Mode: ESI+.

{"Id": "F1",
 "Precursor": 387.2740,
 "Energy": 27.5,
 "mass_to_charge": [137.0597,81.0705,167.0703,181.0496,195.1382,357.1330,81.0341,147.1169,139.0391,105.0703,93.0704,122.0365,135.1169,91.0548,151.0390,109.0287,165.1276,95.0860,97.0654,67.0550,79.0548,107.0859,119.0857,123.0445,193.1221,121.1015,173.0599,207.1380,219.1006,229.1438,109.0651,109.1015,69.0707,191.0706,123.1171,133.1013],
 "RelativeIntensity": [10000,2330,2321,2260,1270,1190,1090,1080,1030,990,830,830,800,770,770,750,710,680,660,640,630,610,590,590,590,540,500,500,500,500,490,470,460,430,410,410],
 "assignment": ["C8H9O2+","C6H9+","C9H11O3+","C9H9O4+","C12H19O2+","","C5H5O+","C11H15+","C7H7O3+","C8H9+","C7H9+","","C10H15+","C7H7+","C8H7O3+","C6H5O2+","C11H17O+","C7H11+","C6H9O+","C5H7+","C6H7+","C8H11+","C9H11+","C7H7O2+","C12H17O2+","C9H13+","C11H9O2+","C13H19O2+","","C12H21O4+","C7H9O+","C8H13+","C5H9+","C11H11O3+","C9H15+","C10H13+"]}
Result: Tentative composition C21H39O6+.

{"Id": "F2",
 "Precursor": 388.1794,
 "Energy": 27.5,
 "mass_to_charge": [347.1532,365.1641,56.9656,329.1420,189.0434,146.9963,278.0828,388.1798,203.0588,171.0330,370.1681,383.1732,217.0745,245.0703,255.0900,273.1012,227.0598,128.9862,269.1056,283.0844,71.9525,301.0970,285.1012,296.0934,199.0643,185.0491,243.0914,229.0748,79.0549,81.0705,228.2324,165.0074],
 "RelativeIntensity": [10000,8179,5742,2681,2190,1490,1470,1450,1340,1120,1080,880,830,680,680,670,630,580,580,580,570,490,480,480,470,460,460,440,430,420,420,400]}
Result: Likely calcium adduct ion: CaC17H33N2O3Cl+.

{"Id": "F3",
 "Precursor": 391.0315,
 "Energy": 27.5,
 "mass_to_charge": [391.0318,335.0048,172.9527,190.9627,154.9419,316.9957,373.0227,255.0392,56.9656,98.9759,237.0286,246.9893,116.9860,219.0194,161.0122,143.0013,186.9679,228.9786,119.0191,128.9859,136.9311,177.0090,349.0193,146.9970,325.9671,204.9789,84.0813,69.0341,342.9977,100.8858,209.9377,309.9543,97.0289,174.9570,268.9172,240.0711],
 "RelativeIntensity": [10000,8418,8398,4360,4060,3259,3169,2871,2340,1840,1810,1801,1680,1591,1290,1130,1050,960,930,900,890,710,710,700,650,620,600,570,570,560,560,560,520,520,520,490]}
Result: Precursor loses C6H10O5 to 228.9786. Small ions: 97.0289 C5H5O2+, 84.0813 C5H10N+.

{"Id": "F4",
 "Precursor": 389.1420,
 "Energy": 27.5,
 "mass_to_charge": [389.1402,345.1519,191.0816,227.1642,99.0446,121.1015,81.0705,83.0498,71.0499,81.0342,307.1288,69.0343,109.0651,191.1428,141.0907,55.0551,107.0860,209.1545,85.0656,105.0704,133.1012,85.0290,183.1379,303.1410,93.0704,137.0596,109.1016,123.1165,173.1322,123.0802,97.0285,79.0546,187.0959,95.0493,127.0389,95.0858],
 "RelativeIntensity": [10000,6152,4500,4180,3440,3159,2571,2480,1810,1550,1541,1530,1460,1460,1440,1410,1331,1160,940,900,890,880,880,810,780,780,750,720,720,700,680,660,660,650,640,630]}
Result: Precursor loses CO2 to 345.1519, C3H2O3 to 303.1410. Small ions: 173.1322 C13H17+, 141.0907 C8H13O2+, 133.1012 C10H13+, 127.0389 C6H7O3+, 123.1165 C9H15+, 123.0802 C8H11O+, 121.1015 C9H13+, 109.1016 C8H13+, 109.0651 C7H9O+, 107.0860 C8H11+, 105.0704 C8H9+, 99.0446 C5H7O2+, 97.0285 C5H5O2+, 95.0858 C7H11+, 95.0493 C6H7O+, 93.0704 C7H9+, 85.0290 C4H5O2+, 79.0546 C6H7+.

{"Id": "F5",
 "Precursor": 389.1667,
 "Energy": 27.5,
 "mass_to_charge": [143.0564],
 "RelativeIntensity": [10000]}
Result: Candidate ion formulas, none certain: C15H25N4O8+ (61% of fragment height).

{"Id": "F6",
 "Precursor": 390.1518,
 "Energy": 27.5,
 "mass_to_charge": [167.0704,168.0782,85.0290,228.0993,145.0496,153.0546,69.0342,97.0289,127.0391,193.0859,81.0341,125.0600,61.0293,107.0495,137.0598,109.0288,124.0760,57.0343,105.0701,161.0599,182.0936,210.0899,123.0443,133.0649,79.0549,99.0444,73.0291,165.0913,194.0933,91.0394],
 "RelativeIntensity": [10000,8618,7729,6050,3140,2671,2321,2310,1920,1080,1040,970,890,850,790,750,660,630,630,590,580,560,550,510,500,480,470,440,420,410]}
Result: Precursor loses C6H10O5 to 228.0993. Small ions: 153.0546 C8H9O3+, 145.0496 C6H9O4+, 137.0598 C8H9O2+, 127.0391 C6H7O3+, 125.0600 C7H9O2+, 124.0760 C7H10NO+, 123.0443 C7H7O2+, 109.0288 C6H5O2+, 107.0495 C7H7O+, 105.0701 C8H9+, 97.0289 C5H5O2+.

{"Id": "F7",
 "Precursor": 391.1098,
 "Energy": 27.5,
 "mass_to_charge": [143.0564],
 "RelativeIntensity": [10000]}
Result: Candidate ion formulas, none certain: C13H19N4O10+ (88% of fragment height). The first would be C13H18N4O10 as [M+H]+.

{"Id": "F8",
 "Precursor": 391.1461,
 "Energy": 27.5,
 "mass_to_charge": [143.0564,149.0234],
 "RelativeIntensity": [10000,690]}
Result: Candidate ion formulas, none certain: C14H23N4O9+ (79% of fragment height). The first would be C14H22N4O9 as [M+H]+. Assuming C14H23N4O9+: assigned ions: 149.0234 C8H5O3+, 143.0564 C4H7N4O2+.

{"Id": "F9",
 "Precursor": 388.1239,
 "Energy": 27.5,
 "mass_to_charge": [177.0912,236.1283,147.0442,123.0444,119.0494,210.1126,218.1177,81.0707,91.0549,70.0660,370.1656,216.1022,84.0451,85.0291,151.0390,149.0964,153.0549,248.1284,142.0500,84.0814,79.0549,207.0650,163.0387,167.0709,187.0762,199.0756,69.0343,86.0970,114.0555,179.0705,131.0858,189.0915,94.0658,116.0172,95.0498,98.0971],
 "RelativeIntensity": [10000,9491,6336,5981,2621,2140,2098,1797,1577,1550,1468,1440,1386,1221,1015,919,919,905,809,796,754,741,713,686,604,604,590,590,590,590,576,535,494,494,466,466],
 "assignment": ["C11H13O2+","C13H18NO3+","C9H7O2+","C7H7O2+","C8H7O+","C11H16NO3+","C13H16NO2+","C6H9+","C7H7+","C4H8N+","","C13H14NO2+","C4H6NO+","C4H5O2+","C8H7O3+","C10H13O+","C8H9O3+","C14H18NO3+","C6H8NO3+","C5H10N+","C6H7+","C11H11O4+","C9H7O3+","C9H11O3+","C12H11O2+","C13H11O2+","C4H5O+","C5H12N+","C5H8NO2+","C10H11O3+","C10H11+","C12H13O2+","C6H8N+","","C6H7O+","C6H12N+"]}
Result: Tentative composition C16H22NO10+.

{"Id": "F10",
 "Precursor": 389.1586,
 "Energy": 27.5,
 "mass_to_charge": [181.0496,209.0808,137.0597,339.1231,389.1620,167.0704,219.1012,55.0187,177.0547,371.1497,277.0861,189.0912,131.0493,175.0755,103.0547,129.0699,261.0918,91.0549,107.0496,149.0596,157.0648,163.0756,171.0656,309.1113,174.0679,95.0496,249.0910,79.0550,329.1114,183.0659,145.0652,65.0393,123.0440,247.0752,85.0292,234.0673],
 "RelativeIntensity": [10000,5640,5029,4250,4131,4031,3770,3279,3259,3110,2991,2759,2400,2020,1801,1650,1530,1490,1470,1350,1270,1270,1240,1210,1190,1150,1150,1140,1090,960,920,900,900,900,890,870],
 "assignment": ["C9H9O4+","C11H13O4+","C8H9O2+","C20H19O5+","precursor","C9H11O3+","C13H15O3+","C3H3O+","C10H9O3+","C21H23O6+","C18H13O3+","C12H13O2+","C9H7O+","C11H11O2+","C8H7+","C10H9+","C18H13O2+","C7H7+","C7H7O+","C9H9O2+","C11H9O+","C10H11O2+","C8H11O4+","","C11H10O2+•","C6H7O+","","C6H7+","","C9H11O4+","C10H9O+","C5H5+","C7H7O2+","","C4H5O2+",""]}
Result: Likely formula C21H24O7 ([M+H]+, ion C21H25O7+). Likely class: Furanoid lignans.
Chance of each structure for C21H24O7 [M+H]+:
- Medioresil, COc1cc(C2OCC3C(c4cc(OC)c(O)c(OC)c4)OCC23)ccc1O: 12%
- COc1cc(CC2COCC2C(=O)c2cc(OC)c(O)c(OC)c2)ccc1O (in silico): 11%
- none of these: 77%

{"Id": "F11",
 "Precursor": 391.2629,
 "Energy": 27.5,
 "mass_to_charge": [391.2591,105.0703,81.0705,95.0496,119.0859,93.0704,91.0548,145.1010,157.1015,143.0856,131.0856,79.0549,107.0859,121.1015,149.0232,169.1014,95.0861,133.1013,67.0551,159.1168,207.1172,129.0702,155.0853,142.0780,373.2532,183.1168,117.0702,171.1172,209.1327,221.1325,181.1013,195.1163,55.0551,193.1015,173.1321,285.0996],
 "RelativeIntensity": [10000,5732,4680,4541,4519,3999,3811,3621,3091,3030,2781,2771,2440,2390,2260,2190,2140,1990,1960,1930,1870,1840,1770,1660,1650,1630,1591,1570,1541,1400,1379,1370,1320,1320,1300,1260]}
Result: Precursor loses H2O to 373.2532. Candidate ion formulas, none certain: C27H35O2+ (87% of fragment height); C19H39N2O4S+ (91% of fragment height). Assuming C27H35O2+: assigned ions: 373.2532 C27H33O+, 221.1325 C17H17+, 209.1327 C16H17+, 207.1172 C16H15+, 195.1163 C15H15+, 193.1015 C15H13+, 183.1168 C14H15+, 181.1013 C14H13+, 173.1321 C13H17+, 171.1172 C13H15+, 169.1014 C13H13+, 159.1168 C12H15+, 157.1015 C12H13+, 155.0853 C12H11+, 145.1010 C11H13+, 143.0856 C11H11+, 133.1013 C10H13+, 131.0856 C10H11+, 129.0702 C10H9+, 121.1015 C9H13+, 119.0859 C9H11+, 117.0702 C9H9+, 107.0859 C8H11+, 105.0703 C8H9+, 95.0861 C7H11+, 95.0496 C6H7O+, 93.0704 C7H9+, 91.0548 C7H7+, 81.0705 C6H9+, 79.0549 C6H7+, 67.0551 C5H7+, 55.0551 C4H7+.

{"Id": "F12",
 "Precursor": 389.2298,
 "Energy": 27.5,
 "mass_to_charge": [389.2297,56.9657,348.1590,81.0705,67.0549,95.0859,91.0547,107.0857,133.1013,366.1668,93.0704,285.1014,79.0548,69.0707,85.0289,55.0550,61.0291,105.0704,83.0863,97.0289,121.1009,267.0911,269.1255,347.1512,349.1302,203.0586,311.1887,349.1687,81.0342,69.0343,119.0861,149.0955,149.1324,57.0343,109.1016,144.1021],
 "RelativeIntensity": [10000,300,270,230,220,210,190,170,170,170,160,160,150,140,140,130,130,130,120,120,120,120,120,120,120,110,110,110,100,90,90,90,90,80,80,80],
 "assignment": ["precursor","","","C6H9+","C5H7+","C7H11+","C7H7+","C8H11+","C10H13+","","C7H9+","","C6H7+","C5H9+","C4H5O2+","C4H7+","C2H5O2+","C8H9+","C6H11+","C5H5O2+","C9H13+","","","","","","","","C5H5O+","C4H5O+","C9H11+","C10H13O+","C11H17+","C3H5O+","C8H13+",""]}
Result: Tentative composition C21H34NaO5+.

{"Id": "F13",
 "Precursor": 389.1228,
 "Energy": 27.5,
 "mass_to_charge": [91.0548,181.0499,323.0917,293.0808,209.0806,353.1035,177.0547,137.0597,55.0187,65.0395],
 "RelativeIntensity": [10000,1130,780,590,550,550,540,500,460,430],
 "assignment": ["C7H7+","C9H9O4+","C19H15O5+","C18H13O4+","C11H13O4+","","C10H9O3+","C8H9O2+","C3H3O+","C5H5+"]}
Result: [M+H-H2O]+ of C20H22O9; a weak lead is trichocarpin, O=C(OCc1ccccc1)c1cc(O)ccc1OC1OC(CO)C(O)C(O)C1O or something close to it.

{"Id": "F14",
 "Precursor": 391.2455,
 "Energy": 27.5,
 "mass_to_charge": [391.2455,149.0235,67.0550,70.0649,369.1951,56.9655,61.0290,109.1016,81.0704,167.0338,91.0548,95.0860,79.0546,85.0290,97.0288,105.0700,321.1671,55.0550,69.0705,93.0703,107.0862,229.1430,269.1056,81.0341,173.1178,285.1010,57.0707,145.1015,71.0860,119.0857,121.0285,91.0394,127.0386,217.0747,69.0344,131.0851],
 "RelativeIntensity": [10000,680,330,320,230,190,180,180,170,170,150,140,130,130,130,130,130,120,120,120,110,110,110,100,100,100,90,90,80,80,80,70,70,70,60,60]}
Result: Small ions: 173.1178 C9H17O3+, 145.1015 C11H13+, 127.0386 C6H7O3+, 119.0857 C9H11+, 109.1016 C8H13+, 105.0700 C8H9+, 97.0288 C5H5O2+, 95.0860 C7H11+, 93.0703 C7H9+, 91.0548 C7H7+, 91.0394 C3H7O3+, 85.0290 C4H5O2+, 81.0704 C6H9+, 81.0341 C5H5O+, 79.0546 C6H7+, 71.0860 C5H11+, 70.0649 C4H8N+.

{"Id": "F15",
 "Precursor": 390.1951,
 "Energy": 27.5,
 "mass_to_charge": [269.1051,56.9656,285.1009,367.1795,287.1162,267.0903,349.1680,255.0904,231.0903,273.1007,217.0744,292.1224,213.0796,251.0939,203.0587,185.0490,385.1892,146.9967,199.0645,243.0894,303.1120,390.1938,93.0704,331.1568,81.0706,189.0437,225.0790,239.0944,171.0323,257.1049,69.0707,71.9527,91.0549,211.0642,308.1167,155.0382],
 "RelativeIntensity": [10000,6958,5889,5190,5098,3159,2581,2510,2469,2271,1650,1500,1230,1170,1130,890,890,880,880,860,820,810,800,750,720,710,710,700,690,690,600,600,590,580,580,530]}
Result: Reads as metal adduct ion.

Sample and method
Species named by the depositors: Wisteria sinensis
MS platform: Q Exactive
Project: Reference metabolome of Wisteria sinensis, several tissues, redundant spectra removed
